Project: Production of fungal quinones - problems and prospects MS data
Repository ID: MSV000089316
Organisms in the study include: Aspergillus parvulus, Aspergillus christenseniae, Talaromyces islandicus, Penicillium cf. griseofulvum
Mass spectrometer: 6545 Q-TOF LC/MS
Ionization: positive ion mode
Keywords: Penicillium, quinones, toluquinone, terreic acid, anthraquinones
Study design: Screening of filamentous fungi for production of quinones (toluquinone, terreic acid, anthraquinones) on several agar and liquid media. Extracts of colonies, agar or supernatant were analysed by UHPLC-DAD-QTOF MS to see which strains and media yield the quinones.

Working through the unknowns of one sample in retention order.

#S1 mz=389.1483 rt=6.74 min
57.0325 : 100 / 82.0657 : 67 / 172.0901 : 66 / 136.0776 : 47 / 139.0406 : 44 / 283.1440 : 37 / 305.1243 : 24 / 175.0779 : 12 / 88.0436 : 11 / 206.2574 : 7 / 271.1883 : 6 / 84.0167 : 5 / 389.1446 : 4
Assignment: Likely formula C21H22N2O4 ([M+Na]+, ion C21H22N2NaO4+). This ion alone may not settle the call. (p = 0.81).
Fragment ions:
- 57.0325: C3H5O+
- 82.0657: C5H8N+
- 305.1243: C17H18N2NaO2+
- 389.1446: C21H22N2NaO4+ (precursor)

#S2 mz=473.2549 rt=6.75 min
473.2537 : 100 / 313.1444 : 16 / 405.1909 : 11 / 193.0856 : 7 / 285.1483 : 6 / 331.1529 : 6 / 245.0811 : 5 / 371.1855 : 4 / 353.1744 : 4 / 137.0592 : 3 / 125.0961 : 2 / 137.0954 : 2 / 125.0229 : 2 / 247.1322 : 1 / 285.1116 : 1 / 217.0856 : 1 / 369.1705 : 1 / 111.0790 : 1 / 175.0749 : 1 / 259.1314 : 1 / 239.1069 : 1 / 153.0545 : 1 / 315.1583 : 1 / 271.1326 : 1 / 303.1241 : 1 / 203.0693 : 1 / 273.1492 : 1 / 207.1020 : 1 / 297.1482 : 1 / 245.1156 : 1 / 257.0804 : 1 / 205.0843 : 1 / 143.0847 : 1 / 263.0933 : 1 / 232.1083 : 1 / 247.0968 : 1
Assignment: Likely formula C27H36O7 ([M+H]+, ion C27H37O7+). (p = 0.79).
Fragment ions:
- 111.0790: C7H11O+
- 125.0229: C6H5O3+
- 125.0961: C8H13O+
- 137.0592: C8H9O2+
- 137.0954: C9H13O+
- 143.0847: C11H11+
- 153.0545: C8H9O3+
- 175.0749: C11H11O2+
- 193.0856: C11H13O3+
- 203.0693: C12H11O3+
- 205.0843: C12H13O3+
- 207.1020: C12H15O3+
- 217.0856: C13H13O3+
- 239.1069: C16H15O2+
- 245.0811: C14H13O4+
- 245.1156: C15H17O3+
- 247.1322: C15H19O3+
- 257.0804: C15H13O4+
- 259.1314: C16H19O3+
- 271.1326: C17H19O3+
- 273.1492: C17H21O3+
- 285.1116: C17H17O4+
- 285.1483: C18H21O3+
- 297.1482: C19H21O3+
- 313.1444: C19H21O4+
- 315.1583: C19H23O4+
- 331.1529: C19H23O5+
- 353.1744: C22H25O4+
- 369.1705: C22H25O5+
- 371.1855: C22H27O5+
- 405.1909: C22H29O7+
- 473.2537: C27H37O7+ (precursor)
Structure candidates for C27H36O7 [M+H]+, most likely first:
- Avertoxin D, CCC1OC2OC(C=CC=CC=Cc3oc(=O)c4c(c3C)OC(C)C4(C)C)C(O)C2(C)C1(C)O (0.39)
- Avertoxin A, CCC1OC2OC(C=CC=CC=Cc3oc(=O)cc(OCC=C(C)C)c3C)C(O)C2(C)C1(C)O (0.05)
- none of these (0.56)

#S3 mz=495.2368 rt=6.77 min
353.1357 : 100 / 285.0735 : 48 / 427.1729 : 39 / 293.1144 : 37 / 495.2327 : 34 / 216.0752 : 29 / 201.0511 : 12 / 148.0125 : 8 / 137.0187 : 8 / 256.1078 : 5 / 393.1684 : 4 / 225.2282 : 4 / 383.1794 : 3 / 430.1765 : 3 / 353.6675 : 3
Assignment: Likely formula C27H36O7 ([M+Na]+, ion C27H36NaO7+). (p = 0.89).
Fragment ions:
- 201.0511: C10H10NaO3+
- 216.0752: C11H13NaO3+•
- 495.2327: C27H36NaO7+ (precursor)
Structure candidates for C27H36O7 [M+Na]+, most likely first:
- Avertoxin A, CCC1OC2OC(C=CC=CC=Cc3oc(=O)cc(OCC=C(C)C)c3C)C(O)C2(C)C1(C)O (0.45)
- Avertoxin D, CCC1OC2OC(C=CC=CC=Cc3oc(=O)c4c(c3C)OC(C)C4(C)C)C(O)C2(C)C1(C)O (0.08)
- 9-Methoxystrobilurin K, C=CC(C)(C)OC1COc2ccc(C=CC(OC)=C(C)C(=COC)C(=O)OC)cc2OC1(C)C (0.07)
- C=CC(C)(C)Oc1ccc(C=CC(OC)=C(C)C(=COC)C(=O)OC)cc1OCC1OC1(C)C (0.05)
- none of these (0.35)

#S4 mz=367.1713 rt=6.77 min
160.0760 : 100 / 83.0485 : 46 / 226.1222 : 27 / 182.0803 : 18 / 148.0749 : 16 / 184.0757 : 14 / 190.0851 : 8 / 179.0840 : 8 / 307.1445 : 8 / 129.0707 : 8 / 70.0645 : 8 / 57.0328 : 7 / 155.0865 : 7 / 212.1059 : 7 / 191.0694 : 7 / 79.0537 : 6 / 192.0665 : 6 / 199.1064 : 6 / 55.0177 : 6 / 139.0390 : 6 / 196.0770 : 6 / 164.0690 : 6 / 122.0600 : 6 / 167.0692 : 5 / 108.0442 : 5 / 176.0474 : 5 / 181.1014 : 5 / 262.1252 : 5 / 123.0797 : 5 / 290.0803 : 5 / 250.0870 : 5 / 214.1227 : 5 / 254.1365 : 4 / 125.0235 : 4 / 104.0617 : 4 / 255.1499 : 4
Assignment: Small ions: 79.0537 C6H7+, 70.0645 C4H8N+, 57.0328 C3H5O+, 55.0177 C3H3O+. No confident formula. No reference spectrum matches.

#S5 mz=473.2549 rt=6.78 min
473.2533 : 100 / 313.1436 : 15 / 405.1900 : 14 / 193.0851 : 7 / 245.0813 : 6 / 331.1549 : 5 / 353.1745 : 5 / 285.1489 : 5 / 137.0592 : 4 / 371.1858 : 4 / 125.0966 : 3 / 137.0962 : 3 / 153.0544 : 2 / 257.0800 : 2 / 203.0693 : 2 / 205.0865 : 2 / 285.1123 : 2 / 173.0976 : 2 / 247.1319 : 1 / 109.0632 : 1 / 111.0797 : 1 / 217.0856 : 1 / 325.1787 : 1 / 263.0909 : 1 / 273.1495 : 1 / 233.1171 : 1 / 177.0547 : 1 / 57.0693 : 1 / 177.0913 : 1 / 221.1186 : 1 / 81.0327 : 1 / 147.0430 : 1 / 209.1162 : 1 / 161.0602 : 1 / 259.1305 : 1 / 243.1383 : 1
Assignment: Likely formula C27H36O7 ([M+H]+, ion C27H37O7+). (p = 0.77).
Fragment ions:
- 57.0693: C4H9+
- 81.0327: C5H5O+
- 111.0797: C7H11O+
- 125.0966: C8H13O+
- 137.0592: C8H9O2+
- 137.0962: C9H13O+
- 147.0430: C9H7O2+
- 153.0544: C8H9O3+
- 161.0602: C10H9O2+
- 177.0547: C10H9O3+
- 177.0913: C11H13O2+
- 193.0851: C11H13O3+
- 203.0693: C12H11O3+
- 205.0865: C12H13O3+
- 209.1162: C12H17O3+
- 217.0856: C13H13O3+
- 233.1171: C14H17O3+
- 243.1383: C16H19O2+
- 245.0813: C14H13O4+
- 247.1319: C15H19O3+
- 257.0800: C15H13O4+
- 259.1305: C16H19O3+
- 263.0909: C14H15O5+
- 273.1495: C17H21O3+
- 285.1123: C17H17O4+
- 285.1489: C18H21O3+
- 313.1436: C19H21O4+
- 325.1787: C21H25O3+
- 331.1549: C19H23O5+
- 353.1745: C22H25O4+
- 371.1858: C22H27O5+
- 405.1900: C22H29O7+
- 473.2533: C27H37O7+ (precursor)
Structure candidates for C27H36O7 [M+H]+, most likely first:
- Avertoxin D, CCC1OC2OC(C=CC=CC=Cc3oc(=O)c4c(c3C)OC(C)C4(C)C)C(O)C2(C)C1(C)O (0.39)
- Avertoxin A, CCC1OC2OC(C=CC=CC=Cc3oc(=O)cc(OCC=C(C)C)c3C)C(O)C2(C)C1(C)O (0.05)
- none of these (0.56)

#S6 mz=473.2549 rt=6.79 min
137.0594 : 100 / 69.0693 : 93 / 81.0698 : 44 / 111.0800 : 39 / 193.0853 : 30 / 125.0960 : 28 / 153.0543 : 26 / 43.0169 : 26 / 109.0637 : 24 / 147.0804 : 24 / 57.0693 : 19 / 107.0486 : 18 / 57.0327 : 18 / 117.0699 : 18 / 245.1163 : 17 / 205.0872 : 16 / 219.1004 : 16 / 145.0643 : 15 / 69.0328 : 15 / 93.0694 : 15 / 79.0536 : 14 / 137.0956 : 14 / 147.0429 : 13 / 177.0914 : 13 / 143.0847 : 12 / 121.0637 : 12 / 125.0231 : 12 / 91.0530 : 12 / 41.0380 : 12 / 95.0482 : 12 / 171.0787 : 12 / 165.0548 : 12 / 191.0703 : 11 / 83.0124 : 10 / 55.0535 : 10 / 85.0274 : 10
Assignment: Likely formula C27H36O7 ([M+H]+, ion C27H37O7+). (p = 0.83).
Fragment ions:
- 41.0380: C3H5+
- 43.0169: C2H3O+
- 55.0535: C4H7+
- 57.0327: C3H5O+
- 57.0693: C4H9+
- 69.0328: C4H5O+
- 69.0693: C5H9+
- 79.0536: C6H7+
- 81.0698: C6H9+
- 83.0124: C4H3O2+
- 85.0274: C4H5O2+
- 91.0530: C7H7+
- 93.0694: C7H9+
- 95.0482: C6H7O+
- 107.0486: C7H7O+
- 109.0637: C7H9O+
- 111.0800: C7H11O+
- 117.0699: C9H9+
- 121.0637: C8H9O+
- 125.0231: C6H5O3+
- 125.0960: C8H13O+
- 137.0594: C8H9O2+
- 137.0956: C9H13O+
- 143.0847: C11H11+
- 145.0643: C10H9O+
- 147.0429: C9H7O2+
- 147.0804: C10H11O+
- 153.0543: C8H9O3+
- 165.0548: C9H9O3+
- 171.0787: C12H11O+
- 177.0914: C11H13O2+
- 191.0703: C11H11O3+
- 193.0853: C11H13O3+
- 219.1004: C13H15O3+
- 245.1163: C15H17O3+

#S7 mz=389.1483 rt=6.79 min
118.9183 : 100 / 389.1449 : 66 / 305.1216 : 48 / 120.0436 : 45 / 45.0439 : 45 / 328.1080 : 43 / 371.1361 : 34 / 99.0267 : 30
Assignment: Best ion formula, uncertain: C21H22N2NaO4+. This ion alone may not settle the call.

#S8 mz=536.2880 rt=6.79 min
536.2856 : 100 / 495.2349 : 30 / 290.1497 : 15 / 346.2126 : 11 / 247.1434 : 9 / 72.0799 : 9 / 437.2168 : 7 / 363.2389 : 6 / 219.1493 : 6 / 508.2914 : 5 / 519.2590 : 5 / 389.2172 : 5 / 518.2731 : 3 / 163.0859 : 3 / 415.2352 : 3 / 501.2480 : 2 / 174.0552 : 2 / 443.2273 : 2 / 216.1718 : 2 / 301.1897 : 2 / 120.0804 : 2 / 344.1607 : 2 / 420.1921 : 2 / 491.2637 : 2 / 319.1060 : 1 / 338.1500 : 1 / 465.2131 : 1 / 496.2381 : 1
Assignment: Likely formula C29H37N5O5 ([M+H]+, ion C29H38N5O5+). A better scan would help confirm this. (p = 0.76).
Fragment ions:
- 72.0799: C4H10N+
- 120.0804: C8H10N+
- 163.0859: C9H11N2O+
- 174.0552: C10H8NO2+
- 219.1493: C13H19N2O+
- 247.1434: C14H19N2O2+
- 290.1497: C15H20N3O3+
- 301.1897: C18H25N2O2+
- 319.1060: C19H15N2O3+
- 338.1500: C19H20N3O3+
- 346.2126: C19H28N3O3+
- 363.2389: C19H31N4O3+
- 389.2172: C20H29N4O4+
- 420.1921: C24H26N3O4+
- 437.2168: C24H29N4O4+
- 443.2273: C23H31N4O5+
- 465.2131: C25H29N4O5+
- 491.2637: C28H35N4O4+
- 501.2480: C29H33N4O4+
- 508.2914: C28H38N5O4+
- 518.2731: C29H36N5O4+
- 519.2590: C29H35N4O5+
- 536.2856: C29H38N5O5+ (precursor)

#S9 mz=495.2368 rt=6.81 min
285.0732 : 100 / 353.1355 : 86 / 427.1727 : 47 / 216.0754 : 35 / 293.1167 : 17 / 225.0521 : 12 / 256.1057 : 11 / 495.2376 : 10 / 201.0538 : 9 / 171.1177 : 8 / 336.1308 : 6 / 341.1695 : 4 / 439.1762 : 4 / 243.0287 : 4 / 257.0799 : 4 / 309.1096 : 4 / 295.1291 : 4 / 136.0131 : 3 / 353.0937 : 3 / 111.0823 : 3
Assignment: Likely formula C27H36O7 ([M+Na]+, ion C27H36NaO7+). (p = 0.88).
Fragment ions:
- 201.0538: C12H9O3+
- 216.0754: C11H13NaO3+•
- 225.0521: C12H10NaO3+
- 243.0287: C13H7O5+
- 256.1057: C14H17NaO3+•
- 293.1167: C19H17O3+
- 341.1695: C19H26NaO4+
- 495.2376: C27H36NaO7+ (precursor)
Structure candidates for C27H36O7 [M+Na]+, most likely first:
- Avertoxin A, CCC1OC2OC(C=CC=CC=Cc3oc(=O)cc(OCC=C(C)C)c3C)C(O)C2(C)C1(C)O (0.45)
- Avertoxin D, CCC1OC2OC(C=CC=CC=Cc3oc(=O)c4c(c3C)OC(C)C4(C)C)C(O)C2(C)C1(C)O (0.08)
- 9-Methoxystrobilurin K, C=CC(C)(C)OC1COc2ccc(C=CC(OC)=C(C)C(=COC)C(=O)OC)cc2OC1(C)C (0.07)
- C=CC(C)(C)Oc1ccc(C=CC(OC)=C(C)C(=COC)C(=O)OC)cc1OCC1OC1(C)C (0.05)
- none of these (0.35)

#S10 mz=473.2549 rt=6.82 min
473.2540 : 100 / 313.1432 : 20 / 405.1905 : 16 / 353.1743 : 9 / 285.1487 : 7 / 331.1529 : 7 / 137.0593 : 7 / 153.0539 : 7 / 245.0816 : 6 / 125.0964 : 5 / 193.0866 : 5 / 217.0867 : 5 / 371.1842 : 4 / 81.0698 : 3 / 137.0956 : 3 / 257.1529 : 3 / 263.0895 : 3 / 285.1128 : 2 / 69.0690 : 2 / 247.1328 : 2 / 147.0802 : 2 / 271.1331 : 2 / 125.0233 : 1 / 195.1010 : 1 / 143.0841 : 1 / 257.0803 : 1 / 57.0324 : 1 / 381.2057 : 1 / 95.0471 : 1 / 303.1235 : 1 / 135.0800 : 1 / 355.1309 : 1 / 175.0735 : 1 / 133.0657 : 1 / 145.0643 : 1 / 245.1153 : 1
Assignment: Likely formula C27H36O7 ([M+H]+, ion C27H37O7+). (p = 0.78).
Fragment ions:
- 57.0324: C3H5O+
- 69.0690: C5H9+
- 81.0698: C6H9+
- 125.0233: C6H5O3+
- 125.0964: C8H13O+
- 135.0800: C9H11O+
- 137.0593: C8H9O2+
- 137.0956: C9H13O+
- 143.0841: C11H11+
- 145.0643: C10H9O+
- 147.0802: C10H11O+
- 153.0539: C8H9O3+
- 175.0735: C11H11O2+
- 193.0866: C11H13O3+
- 195.1010: C11H15O3+
- 217.0867: C13H13O3+
- 245.0816: C14H13O4+
- 245.1153: C15H17O3+
- 247.1328: C15H19O3+
- 257.0803: C15H13O4+
- 257.1529: C17H21O2+
- 263.0895: C14H15O5+
- 271.1331: C17H19O3+
- 285.1128: C17H17O4+
- 285.1487: C18H21O3+
- 303.1235: C17H19O5+
- 313.1432: C19H21O4+
- 331.1529: C19H23O5+
- 353.1743: C22H25O4+
- 371.1842: C22H27O5+
- 381.2057: C24H29O4+
- 405.1905: C22H29O7+
- 473.2540: C27H37O7+ (precursor)
Structure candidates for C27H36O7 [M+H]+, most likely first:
- Avertoxin D, CCC1OC2OC(C=CC=CC=Cc3oc(=O)c4c(c3C)OC(C)C4(C)C)C(O)C2(C)C1(C)O (0.39)
- Avertoxin A, CCC1OC2OC(C=CC=CC=Cc3oc(=O)cc(OCC=C(C)C)c3C)C(O)C2(C)C1(C)O (0.05)
- none of these (0.56)

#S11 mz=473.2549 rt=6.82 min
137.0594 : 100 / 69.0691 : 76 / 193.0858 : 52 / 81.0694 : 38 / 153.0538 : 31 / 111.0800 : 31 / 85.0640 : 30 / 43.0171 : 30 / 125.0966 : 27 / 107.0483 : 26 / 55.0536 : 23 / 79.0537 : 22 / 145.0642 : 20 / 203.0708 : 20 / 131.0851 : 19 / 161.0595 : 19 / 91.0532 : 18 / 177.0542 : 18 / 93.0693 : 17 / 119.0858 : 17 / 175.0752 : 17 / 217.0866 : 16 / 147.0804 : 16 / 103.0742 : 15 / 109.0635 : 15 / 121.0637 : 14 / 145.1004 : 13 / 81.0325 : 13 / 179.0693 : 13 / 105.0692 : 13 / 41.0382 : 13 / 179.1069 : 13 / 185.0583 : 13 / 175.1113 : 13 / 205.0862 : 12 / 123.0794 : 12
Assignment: Likely formula C27H36O7 ([M+H]+, ion C27H37O7+). (p = 0.82).
Fragment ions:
- 41.0382: C3H5+
- 43.0171: C2H3O+
- 55.0536: C4H7+
- 69.0691: C5H9+
- 79.0537: C6H7+
- 81.0325: C5H5O+
- 81.0694: C6H9+
- 85.0640: C5H9O+
- 91.0532: C7H7+
- 93.0693: C7H9+
- 103.0742: C5H11O2+
- 105.0692: C8H9+
- 107.0483: C7H7O+
- 109.0635: C7H9O+
- 111.0800: C7H11O+
- 119.0858: C9H11+
- 121.0637: C8H9O+
- 123.0794: C8H11O+
- 125.0966: C8H13O+
- 131.0851: C10H11+
- 137.0594: C8H9O2+
- 145.0642: C10H9O+
- 145.1004: C11H13+
- 147.0804: C10H11O+
- 153.0538: C8H9O3+
- 161.0595: C10H9O2+
- 175.0752: C11H11O2+
- 175.1113: C12H15O+
- 177.0542: C10H9O3+
- 179.0693: C10H11O3+
- 179.1069: C11H15O2+
- 185.0583: C12H9O2+
- 193.0858: C11H13O3+
- 203.0708: C12H11O3+
- 205.0862: C12H13O3+
- 217.0866: C13H13O3+

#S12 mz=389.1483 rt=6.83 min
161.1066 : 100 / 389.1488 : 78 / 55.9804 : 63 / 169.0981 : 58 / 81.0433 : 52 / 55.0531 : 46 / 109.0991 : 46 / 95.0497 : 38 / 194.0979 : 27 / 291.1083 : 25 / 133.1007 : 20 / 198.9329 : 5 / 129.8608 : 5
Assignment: Likely formula C21H22N2O4 ([M+Na]+, ion C21H22N2NaO4+). This ion alone may not settle the call. (p = 0.83).
Fragment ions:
- 55.0531: C4H7+
- 81.0433: C4H5N2+
- 95.0497: C6H7O+
- 133.1007: C10H13+
- 161.1066: C10H13N2+
- 291.1083: C16H16N2NaO2+
- 389.1488: C21H22N2NaO4+ (precursor)

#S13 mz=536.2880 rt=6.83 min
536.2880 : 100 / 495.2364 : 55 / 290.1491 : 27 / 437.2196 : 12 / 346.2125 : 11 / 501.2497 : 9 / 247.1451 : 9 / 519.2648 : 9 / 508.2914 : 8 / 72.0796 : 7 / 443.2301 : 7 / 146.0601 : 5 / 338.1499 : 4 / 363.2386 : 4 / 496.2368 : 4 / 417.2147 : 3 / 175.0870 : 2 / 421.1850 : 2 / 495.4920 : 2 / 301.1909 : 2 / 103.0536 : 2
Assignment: Likely formula C29H37N5O5 ([M+H]+, ion C29H38N5O5+). A better scan would help confirm this. (p = 0.76).
Fragment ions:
- 72.0796: C4H10N+
- 146.0601: C9H8NO+
- 175.0870: C10H11N2O+
- 247.1451: C14H19N2O2+
- 290.1491: C15H20N3O3+
- 338.1499: C19H20N3O3+
- 346.2125: C19H28N3O3+
- 363.2386: C19H31N4O3+
- 421.1850: C23H25N4O4+
- 501.2497: C29H33N4O4+
- 508.2914: C28H38N5O4+
- 536.2880: C29H38N5O5+ (precursor)

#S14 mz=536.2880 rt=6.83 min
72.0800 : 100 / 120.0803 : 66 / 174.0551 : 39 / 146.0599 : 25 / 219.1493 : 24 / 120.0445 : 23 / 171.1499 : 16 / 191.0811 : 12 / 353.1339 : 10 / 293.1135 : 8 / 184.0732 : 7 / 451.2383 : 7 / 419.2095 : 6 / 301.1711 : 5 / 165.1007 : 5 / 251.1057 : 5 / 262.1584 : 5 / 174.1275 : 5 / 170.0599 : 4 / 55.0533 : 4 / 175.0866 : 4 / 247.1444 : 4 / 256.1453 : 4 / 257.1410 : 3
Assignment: Likely formula C29H37N5O5 ([M+H]+, ion C29H38N5O5+). A better scan would help confirm this. (p = 0.76).
Fragment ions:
- 55.0533: C4H7+
- 72.0800: C4H10N+
- 120.0445: C7H6NO+
- 120.0803: C8H10N+
- 146.0599: C9H8NO+
- 165.1007: C9H13N2O+
- 170.0599: C11H8NO+
- 171.1499: C9H19N2O+
- 174.0551: C10H8NO2+
- 174.1275: C12H16N+
- 191.0811: C10H11N2O2+
- 219.1493: C13H19N2O+
- 251.1057: C17H15O2+
- 262.1584: C19H20N+
- 293.1135: C14H17N2O5+
- 301.1711: C21H21N2+
- 353.1339: C19H19N3O4+•

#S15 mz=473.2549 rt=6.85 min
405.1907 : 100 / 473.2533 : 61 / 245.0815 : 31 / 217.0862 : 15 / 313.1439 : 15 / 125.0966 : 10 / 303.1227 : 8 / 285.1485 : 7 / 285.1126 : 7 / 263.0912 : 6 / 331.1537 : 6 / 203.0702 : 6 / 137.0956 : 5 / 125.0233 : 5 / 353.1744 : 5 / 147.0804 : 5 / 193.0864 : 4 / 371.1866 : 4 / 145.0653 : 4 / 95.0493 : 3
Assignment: [M+H]+ of C27H36O7; best candidate, uncertain: Avertoxin A, CCC1OC2OC(C=CC=CC=Cc3oc(=O)cc(OCC=C(C)C)c3C)C(O)C2(C)C1(C)O. Likely class: Furofurans. (p = 0.69).
Fragment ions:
- 125.0233: C6H5O3+
- 125.0966: C8H13O+
- 137.0956: C9H13O+
- 147.0804: C10H11O+
- 193.0864: C11H13O3+
- 203.0702: C12H11O3+
- 217.0862: C13H13O3+
- 245.0815: C14H13O4+
- 263.0912: C14H15O5+
- 285.1126: C17H17O4+
- 285.1485: C18H21O3+
- 303.1227: C17H19O5+
- 313.1439: C19H21O4+
- 331.1537: C19H23O5+
- 353.1744: C22H25O4+
- 405.1907: C22H29O7+
- 473.2533: C27H37O7+ (precursor)
Structure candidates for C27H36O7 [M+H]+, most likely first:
- Avertoxin A, CCC1OC2OC(C=CC=CC=Cc3oc(=O)cc(OCC=C(C)C)c3C)C(O)C2(C)C1(C)O (0.69)
- none of these (0.31)

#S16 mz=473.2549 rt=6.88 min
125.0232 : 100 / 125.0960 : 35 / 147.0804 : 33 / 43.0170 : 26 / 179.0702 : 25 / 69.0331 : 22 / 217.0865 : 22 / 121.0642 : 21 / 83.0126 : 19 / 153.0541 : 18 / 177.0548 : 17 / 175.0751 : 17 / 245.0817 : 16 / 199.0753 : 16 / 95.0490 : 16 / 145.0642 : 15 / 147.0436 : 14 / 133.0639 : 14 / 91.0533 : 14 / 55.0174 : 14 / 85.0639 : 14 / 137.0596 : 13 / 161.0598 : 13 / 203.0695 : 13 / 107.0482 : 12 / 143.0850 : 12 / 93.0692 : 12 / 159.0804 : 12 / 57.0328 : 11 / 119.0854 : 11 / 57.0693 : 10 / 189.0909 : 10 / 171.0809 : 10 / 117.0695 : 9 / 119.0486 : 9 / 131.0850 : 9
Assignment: Tentatively Avertoxin A, CCC1OC2OC(C=CC=CC=Cc3oc(=O)cc(OCC=C(C)C)c3C)C(O)C2(C)C1(C)O or a related isomer (C27H36O7, [M+H]+). (p = 0.51).
Fragment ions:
- 43.0170: C2H3O+
- 55.0174: C3H3O+
- 57.0328: C3H5O+
- 57.0693: C4H9+
- 69.0331: C4H5O+
- 83.0126: C4H3O2+
- 85.0639: C5H9O+
- 91.0533: C7H7+
- 93.0692: C7H9+
- 95.0490: C6H7O+
- 107.0482: C7H7O+
- 117.0695: C9H9+
- 119.0486: C8H7O+
- 119.0854: C9H11+
- 121.0642: C8H9O+
- 125.0232: C6H5O3+
- 125.0960: C8H13O+
- 131.0850: C10H11+
- 133.0639: C9H9O+
- 137.0596: C8H9O2+
- 143.0850: C11H11+
- 145.0642: C10H9O+
- 147.0436: C9H7O2+
- 147.0804: C10H11O+
- 153.0541: C8H9O3+
- 159.0804: C11H11O+
- 161.0598: C10H9O2+
- 171.0809: C12H11O+
- 175.0751: C11H11O2+
- 177.0548: C10H9O3+
- 179.0702: C10H11O3+
- 189.0909: C12H13O2+
- 199.0753: C13H11O2+
- 203.0695: C12H11O3+
- 217.0865: C13H13O3+
- 245.0817: C14H13O4+
Structure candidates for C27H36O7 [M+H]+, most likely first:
- Avertoxin A, CCC1OC2OC(C=CC=CC=Cc3oc(=O)cc(OCC=C(C)C)c3C)C(O)C2(C)C1(C)O (0.33)
- none of these (0.67)
